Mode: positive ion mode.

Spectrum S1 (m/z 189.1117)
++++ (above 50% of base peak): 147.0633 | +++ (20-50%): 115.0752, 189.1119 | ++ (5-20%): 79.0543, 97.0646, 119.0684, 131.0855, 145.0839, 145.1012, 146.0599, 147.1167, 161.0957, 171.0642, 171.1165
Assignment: The ion is C9H17O4+. This scan alone may not settle the call. Much of the strong signal is not assigned to this ion. RT 57 s.

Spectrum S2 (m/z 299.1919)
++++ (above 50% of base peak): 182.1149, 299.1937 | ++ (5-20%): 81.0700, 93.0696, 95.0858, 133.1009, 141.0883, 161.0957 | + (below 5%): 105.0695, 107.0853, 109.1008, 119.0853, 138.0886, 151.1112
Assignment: By mass alone: 95.0858 C7H11+, 93.0696 C7H9+, 81.0700 C6H9+. RT 269 s.

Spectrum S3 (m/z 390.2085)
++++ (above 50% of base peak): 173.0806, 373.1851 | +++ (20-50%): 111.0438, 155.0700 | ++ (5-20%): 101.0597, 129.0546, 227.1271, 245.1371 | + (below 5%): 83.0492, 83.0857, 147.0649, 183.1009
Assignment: By mass alone: 173.0806 C8H13O4+, 155.0700 C8H11O3+, 129.0546 C6H9O3+, 111.0438 C6H7O2+, 101.0597 C5H9O2+. RT 277 s.

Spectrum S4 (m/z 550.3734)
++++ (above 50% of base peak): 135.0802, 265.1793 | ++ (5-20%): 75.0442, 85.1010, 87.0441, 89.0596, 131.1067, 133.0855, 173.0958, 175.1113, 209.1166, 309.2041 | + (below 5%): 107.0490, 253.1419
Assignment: Tentatively CCCCOCCOCC(O)COc1ccc(C(C)(C)c2ccc(OCC(O)COCCCC)cc2)cc1 (C31H48O7, [M+NH4]+). Class: Benzene and substituted derivatives. RT 393 s.
Annotated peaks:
- 75.0442 C3H7O2+
- 85.1010 C6H13+
- 87.0441 C4H7O2+
- 107.0490 C7H7O+
- 131.1067 C7H15O2+
- 173.0958 C12H13O+
- 175.1113 C12H15O+
- 209.1166 C12H17O3+
- 265.1793 C16H25O3+
Chance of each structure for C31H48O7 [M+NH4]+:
- CCCCOCCOCC(O)COc1ccc(C(C)(C)c2ccc(OCC(O)COCCCC)cc2)cc1: 0.63
- CC(C)COCCOCC(O)COc1ccc(C(C)(C)c2ccc(OCC(O)COCC(C)C)cc2)cc1 (in silico): 0.03
- none of these: 0.34

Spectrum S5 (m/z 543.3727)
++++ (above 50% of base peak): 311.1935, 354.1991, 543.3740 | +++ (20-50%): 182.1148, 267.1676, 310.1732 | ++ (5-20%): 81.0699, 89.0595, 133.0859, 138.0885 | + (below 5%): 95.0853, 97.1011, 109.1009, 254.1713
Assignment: By mass alone: 133.0859 C6H13O3+, 89.0595 C4H9O2+, 81.0699 C6H9+. RT 403 s.

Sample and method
Study organism: Homo sapiens
Mass spectrometer: Q Exactive
Preparation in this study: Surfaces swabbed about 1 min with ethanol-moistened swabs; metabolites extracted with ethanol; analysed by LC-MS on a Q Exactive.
Material: surface swab
Extract: ethanol
Setting: house
Study: Homechem LCMS data
Keywords: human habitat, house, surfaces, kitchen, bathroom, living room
